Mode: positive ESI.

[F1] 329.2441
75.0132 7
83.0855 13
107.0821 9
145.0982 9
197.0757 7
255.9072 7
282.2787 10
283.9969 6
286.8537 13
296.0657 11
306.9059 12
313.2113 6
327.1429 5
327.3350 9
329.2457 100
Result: The ion is C20H34NaO2+. This ion alone may not settle the call. Observed at 11.1 min.

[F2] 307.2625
81.0702 23 C6H9+
95.0849 26 C7H11+
97.0996 5
107.0859 7 C8H11+
109.1006 38 C8H13+
123.1161 26 C9H15+
131.0857 4 C10H11+
135.1158 4 C10H15+
137.1282 8
151.1457 8
163.1113 6 C11H15O+
163.1482 4 C12H19+
165.1259 4
237.1854 6 C15H25O2+
243.2080 11
261.2186 23
262.2193 5
307.2637 100 C20H35O2+ (precursor)
Result: Tentatively the lipid FA 18:3 ethyl ester (C20H34O2, [M+H]+). Estimated probability 0.58. Observed at 11.1 min.

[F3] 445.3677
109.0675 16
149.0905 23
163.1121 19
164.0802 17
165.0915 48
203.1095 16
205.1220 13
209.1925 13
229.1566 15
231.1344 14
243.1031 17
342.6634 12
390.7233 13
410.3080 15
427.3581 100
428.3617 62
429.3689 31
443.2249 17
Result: The ion is C29H49O3+. Observed at 11.1 min.

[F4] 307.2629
81.0693 39 C6H9+
95.0845 34 C7H11+
109.1004 26 C8H13+
121.0977 8
123.1155 26
135.1175 11
137.1341 18
147.1169 6 C11H15+
149.1317 7 C11H17+
151.1465 6
159.1151 7
163.1476 7 C12H19+
173.1306 8
177.1239 7
243.2075 14
261.2197 24 C18H29O+
262.2256 8
307.2634 100 C20H35O2+ (precursor)
Result: Tentatively the lipid FA 18:3 ethyl ester (C20H34O2, [M+H]+). A better scan would help confirm this. Estimated probability 0.69. Observed at 11.2 min.

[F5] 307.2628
81.0711 8
95.0851 33 C7H11+
109.1008 21 C8H13+
121.0990 6
123.1179 16
135.1095 3
137.1318 8 C10H17+
149.1302 3
151.1084 4
152.1514 5
159.1167 4 C12H15+
163.1485 4 C12H19+
165.1267 5 C11H17O+
177.1628 6 C13H21+
179.1448 3
243.2104 12 C18H27+
261.2220 20 C18H29O+
307.2634 100 C20H35O2+ (precursor)
Result: Likely the lipid FA 18:3 ethyl ester (C20H34O2, [M+H]+). Estimated probability 0.80. Observed at 11.2 min.

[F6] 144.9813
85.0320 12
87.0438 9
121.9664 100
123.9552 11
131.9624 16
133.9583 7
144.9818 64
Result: Reads as inorganic or metal-containing ion. Estimated probability 0.80. Observed at 11.2 min.

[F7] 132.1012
86.0962 100 C5H12N+
87.1011 10
92.0111 4
97.0086 10
98.0017 17
112.0195 11
126.9698 8
132.1015 46 C6H14NO2+ (precursor)
Result: [M+H]+ of C6H13NO2; a weak lead is Leucine, CC(C)CC(N)C(=O)O or something close to it. Likely class: Carboxylic acids and derivatives. Estimated probability 0.51. Observed at 11.2 min.
Structure candidates for C6H13NO2 [M+H]+, most likely first: Leucine, CC(C)CC(N)C(=O)O (51%); Isoleucine, CCC(C)C(N)C(=O)O (7%); other (42%)

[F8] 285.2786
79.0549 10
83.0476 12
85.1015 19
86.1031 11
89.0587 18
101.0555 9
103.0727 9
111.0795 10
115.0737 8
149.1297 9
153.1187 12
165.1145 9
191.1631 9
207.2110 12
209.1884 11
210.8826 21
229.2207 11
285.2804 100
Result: By mass alone: 89.0587 C4H9O2+, 85.1015 C6H13+, 79.0549 C6H7+. Possible markers: 89.0587 (polyethylene glycol unit). Observed at 11.3 min.

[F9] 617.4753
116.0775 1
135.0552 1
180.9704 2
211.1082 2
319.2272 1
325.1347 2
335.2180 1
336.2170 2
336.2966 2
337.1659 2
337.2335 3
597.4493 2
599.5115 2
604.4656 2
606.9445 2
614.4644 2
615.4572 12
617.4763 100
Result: Ion formula probably C36H66NaO6+. A better scan would help confirm this. Observed at 11.3 min.

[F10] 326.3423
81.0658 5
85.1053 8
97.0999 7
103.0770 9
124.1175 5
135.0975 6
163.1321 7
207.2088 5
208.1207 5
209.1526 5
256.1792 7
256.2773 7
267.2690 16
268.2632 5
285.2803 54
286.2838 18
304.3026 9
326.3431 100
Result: Ion formula probably C21H44NO+. A better scan would help confirm this. Observed at 11.3 min.

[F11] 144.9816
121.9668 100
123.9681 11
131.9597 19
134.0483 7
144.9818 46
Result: Reads as inorganic or metal-containing ion. A better scan would help confirm this. Estimated probability 0.75. Observed at 11.3 min.

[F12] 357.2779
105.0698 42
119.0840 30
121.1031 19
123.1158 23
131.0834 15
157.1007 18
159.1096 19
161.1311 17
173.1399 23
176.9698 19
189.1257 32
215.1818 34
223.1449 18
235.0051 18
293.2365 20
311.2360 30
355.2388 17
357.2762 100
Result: The ion is C24H37O2+. Observed at 11.3 min.

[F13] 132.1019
86.0962 100 C5H12N+
87.1028 7
98.0054 5
112.9669 6
123.8929 15
132.1007 48 C6H14NO2+ (precursor)
Result: Likely formula C6H13NO2 ([M+H]+, ion C6H14NO2+). Estimated probability 0.89. Observed at 11.3 min.
Structure candidates for C6H13NO2 [M+H]+, most likely first: Leucine, CC(C)CC(N)C(=O)O (30%); other (70%)

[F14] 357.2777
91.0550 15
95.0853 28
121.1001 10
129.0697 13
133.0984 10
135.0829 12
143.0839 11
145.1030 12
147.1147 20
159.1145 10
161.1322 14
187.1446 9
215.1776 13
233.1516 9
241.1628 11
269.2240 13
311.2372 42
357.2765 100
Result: The ion is C24H37O2+. Observed at 11.3 min.

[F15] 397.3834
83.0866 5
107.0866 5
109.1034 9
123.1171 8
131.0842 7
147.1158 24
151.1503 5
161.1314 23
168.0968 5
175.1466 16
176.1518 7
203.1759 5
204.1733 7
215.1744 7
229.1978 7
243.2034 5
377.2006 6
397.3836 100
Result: Ion formula probably C29H49+. Observed at 11.3 min.

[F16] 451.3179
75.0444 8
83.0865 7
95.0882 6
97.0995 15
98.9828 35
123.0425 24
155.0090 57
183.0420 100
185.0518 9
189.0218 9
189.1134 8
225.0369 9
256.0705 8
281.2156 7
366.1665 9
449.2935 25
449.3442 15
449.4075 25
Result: Ion formula probably C23H48O6P+. Observed at 11.3 min.

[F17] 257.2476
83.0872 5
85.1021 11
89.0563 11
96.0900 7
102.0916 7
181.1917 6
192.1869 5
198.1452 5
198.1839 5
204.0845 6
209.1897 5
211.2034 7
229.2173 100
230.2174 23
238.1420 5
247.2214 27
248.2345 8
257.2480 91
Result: Ion formula probably C16H33O2+. A better scan would help confirm this. Observed at 11.3 min.

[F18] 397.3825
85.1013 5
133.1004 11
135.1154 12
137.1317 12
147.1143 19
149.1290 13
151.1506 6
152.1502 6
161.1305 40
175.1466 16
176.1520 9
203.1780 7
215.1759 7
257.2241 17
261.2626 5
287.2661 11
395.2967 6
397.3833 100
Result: Ion formula probably C29H49+. Observed at 11.4 min.

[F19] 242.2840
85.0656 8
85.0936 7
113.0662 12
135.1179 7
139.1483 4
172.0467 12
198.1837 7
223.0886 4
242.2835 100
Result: The ion is C16H36N+. Observed at 11.4 min.

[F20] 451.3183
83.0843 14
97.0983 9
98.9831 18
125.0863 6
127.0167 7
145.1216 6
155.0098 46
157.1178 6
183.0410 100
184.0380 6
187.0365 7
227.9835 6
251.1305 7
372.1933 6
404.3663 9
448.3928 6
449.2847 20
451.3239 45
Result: Candidate ion formulas, none certain: C23H48O6P+ (score 0.48, explains 43%). Observed at 11.4 min.

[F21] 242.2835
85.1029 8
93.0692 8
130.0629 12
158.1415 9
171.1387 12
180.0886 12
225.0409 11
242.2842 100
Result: Ion formula probably C16H36N+. Observed at 11.4 min.

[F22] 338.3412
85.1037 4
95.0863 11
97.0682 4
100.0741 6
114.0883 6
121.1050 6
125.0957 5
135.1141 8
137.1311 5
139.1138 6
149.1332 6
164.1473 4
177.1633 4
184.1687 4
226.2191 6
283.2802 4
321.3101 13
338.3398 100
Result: The ion is C22H44NO+. Observed at 11.5 min.

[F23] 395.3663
81.0695 5 C6H9+
83.0847 4 C6H11+
95.0851 4 C7H11+
111.1174 5 C8H15+
119.0843 4 C9H11+
123.1175 4 C9H15+
131.0865 6
133.1005 10 C10H13+
145.0987 12
147.1160 10 C11H15+
157.1084 4
159.1165 13 C12H15+
161.1337 8
175.1474 5 C13H19+
185.1312 4 C14H17+
199.1485 5 C15H19+
255.2090 6 C19H27+
395.3656 100 C29H47+ (precursor)
Result: Ion formula probably C29H47+. Likely class: Steroids and steroid derivatives. Estimated probability 0.74. Observed at 11.5 min.

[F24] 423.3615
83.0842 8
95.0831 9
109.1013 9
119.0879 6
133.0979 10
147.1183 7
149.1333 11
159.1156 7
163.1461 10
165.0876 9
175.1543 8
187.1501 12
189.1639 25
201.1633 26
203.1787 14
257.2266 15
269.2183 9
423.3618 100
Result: The ion is C30H47O+. Observed at 11.5 min.

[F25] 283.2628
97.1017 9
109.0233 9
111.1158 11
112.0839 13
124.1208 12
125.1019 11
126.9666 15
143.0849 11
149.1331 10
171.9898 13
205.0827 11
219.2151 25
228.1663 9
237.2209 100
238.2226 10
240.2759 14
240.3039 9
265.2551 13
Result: The ion is C18H35O2+. Observed at 11.5 min.

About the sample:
Organism: Mus musculus
MS platform: maXis
Health: autism spectrum disorder model
Project: CalTech murine model autism study 1st set
